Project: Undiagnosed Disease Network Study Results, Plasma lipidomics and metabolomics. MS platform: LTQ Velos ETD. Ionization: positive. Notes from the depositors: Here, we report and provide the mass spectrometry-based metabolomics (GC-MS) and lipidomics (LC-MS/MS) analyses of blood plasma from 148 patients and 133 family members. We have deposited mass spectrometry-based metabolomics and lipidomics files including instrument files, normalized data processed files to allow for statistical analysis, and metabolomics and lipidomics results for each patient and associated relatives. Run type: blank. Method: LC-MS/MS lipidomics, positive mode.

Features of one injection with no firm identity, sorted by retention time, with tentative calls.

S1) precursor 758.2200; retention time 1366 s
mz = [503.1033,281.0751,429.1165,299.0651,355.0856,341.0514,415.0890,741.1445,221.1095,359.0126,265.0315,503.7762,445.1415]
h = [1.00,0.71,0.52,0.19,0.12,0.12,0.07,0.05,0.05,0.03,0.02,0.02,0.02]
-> Reads as siloxane background ion. This scan alone may not settle the call.

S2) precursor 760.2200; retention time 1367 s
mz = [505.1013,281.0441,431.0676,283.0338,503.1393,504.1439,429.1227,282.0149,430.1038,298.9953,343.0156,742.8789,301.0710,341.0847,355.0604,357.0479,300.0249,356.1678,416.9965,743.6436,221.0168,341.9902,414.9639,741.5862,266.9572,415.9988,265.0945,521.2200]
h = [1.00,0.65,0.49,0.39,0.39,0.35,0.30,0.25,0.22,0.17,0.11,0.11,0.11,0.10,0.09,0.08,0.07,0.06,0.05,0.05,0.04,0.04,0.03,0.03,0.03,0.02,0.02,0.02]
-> Reads as siloxane background ion. This scan alone may not settle the call.

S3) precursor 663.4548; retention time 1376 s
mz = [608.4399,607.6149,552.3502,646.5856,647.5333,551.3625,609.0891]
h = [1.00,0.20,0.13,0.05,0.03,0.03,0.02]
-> The ion is C42H64O4P+. This scan alone may not settle the call.

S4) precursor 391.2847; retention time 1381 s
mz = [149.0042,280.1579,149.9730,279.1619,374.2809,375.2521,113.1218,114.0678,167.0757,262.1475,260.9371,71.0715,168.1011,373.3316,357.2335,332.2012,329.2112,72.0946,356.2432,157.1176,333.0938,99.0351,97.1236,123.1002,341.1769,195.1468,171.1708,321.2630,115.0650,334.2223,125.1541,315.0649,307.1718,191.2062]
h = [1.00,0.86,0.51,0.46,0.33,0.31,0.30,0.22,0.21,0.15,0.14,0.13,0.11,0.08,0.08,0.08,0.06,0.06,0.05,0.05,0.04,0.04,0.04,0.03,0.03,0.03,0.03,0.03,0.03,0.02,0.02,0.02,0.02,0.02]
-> Best ion formula, uncertain: C24H39O4+. Some main peaks are unassigned, so the spectrum may be mixed.

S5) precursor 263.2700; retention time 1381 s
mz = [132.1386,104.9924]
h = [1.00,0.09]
assignment = ["C7H18NO+ (C7H17NO lost)",""]
-> Best ion formula, uncertain: C14H35N2O2+.

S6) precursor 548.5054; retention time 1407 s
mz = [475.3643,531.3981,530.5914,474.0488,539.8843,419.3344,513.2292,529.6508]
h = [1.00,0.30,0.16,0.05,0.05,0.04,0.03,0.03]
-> The ion is C35H66NO3+. This scan alone may not settle the call. Some main peaks are unassigned, so the spectrum may be mixed.

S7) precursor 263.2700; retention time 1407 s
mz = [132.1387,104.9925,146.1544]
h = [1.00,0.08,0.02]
assignment = ["C7H18NO+ (C7H17NO lost)","",""]
-> Best ion formula, uncertain: C14H35N2O2+.

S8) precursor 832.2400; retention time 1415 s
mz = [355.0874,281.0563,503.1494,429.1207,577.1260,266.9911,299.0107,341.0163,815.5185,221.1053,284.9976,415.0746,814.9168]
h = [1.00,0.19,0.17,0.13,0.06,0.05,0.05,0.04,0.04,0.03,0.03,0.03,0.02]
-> Reads as siloxane background ion. This scan alone may not settle the call.

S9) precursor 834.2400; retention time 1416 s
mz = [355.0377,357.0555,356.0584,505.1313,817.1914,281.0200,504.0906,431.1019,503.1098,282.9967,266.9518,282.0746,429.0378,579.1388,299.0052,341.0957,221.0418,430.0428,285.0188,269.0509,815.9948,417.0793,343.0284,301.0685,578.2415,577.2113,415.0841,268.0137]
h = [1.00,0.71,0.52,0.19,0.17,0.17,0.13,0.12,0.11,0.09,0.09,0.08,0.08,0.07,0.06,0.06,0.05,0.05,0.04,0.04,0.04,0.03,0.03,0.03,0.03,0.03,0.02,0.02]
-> Reads as siloxane background ion. This scan alone may not settle the call.

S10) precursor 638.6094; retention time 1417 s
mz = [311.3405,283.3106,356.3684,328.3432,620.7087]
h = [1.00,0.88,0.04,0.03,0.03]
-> Best ion formula, uncertain: C40H80NO4+. Some main peaks are unassigned, so the spectrum may be mixed.

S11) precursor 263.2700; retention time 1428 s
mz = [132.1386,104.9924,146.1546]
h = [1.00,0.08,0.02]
assignment = ["C7H18NO+ (C7H17NO lost)","",""]
-> Best ion formula, uncertain: C14H35N2O2+.

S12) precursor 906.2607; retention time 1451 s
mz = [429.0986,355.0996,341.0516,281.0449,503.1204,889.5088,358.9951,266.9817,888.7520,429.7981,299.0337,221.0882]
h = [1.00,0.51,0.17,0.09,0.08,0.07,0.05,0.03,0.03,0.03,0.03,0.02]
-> Reads as siloxane background ion. This scan alone may not settle the call.

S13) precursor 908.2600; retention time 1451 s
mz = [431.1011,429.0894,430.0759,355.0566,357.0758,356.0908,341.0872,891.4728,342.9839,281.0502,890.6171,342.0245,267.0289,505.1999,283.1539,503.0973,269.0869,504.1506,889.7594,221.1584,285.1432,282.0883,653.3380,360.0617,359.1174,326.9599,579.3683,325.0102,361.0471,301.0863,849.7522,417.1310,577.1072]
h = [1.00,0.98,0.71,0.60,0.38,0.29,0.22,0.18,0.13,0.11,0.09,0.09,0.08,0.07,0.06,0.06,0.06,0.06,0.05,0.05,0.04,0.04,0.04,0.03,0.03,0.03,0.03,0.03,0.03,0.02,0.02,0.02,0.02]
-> Reads as siloxane background ion. This scan alone may not settle the call.

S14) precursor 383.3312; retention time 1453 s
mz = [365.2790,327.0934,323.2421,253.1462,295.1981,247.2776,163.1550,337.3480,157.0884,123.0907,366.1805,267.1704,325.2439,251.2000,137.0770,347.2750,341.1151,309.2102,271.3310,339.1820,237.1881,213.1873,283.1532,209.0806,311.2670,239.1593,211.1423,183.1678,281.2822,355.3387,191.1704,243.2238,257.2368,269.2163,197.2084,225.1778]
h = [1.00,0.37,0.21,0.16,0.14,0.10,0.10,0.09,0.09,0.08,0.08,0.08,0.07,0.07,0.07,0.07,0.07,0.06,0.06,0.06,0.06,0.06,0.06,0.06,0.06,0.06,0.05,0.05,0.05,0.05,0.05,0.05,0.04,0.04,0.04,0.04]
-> Best ion formula, uncertain: C27H43O+. This scan alone may not settle the call.

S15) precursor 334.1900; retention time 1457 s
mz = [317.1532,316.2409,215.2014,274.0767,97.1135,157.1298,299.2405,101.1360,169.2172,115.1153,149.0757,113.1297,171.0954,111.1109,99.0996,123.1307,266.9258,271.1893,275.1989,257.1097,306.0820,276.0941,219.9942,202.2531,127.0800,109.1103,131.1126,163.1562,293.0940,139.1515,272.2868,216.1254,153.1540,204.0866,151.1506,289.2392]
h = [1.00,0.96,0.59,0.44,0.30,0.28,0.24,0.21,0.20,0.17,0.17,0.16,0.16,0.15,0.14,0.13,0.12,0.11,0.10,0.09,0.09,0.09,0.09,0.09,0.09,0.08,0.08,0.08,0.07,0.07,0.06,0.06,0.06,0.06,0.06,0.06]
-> Low-mass fragments fit 163.1562 C6H19N4O+. No confident formula. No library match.

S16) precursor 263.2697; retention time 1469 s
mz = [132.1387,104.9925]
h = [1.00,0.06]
assignment = ["C7H18NO+ (C7H17NO lost)",""]
-> Best ion formula, uncertain: C14H35N2O2+.
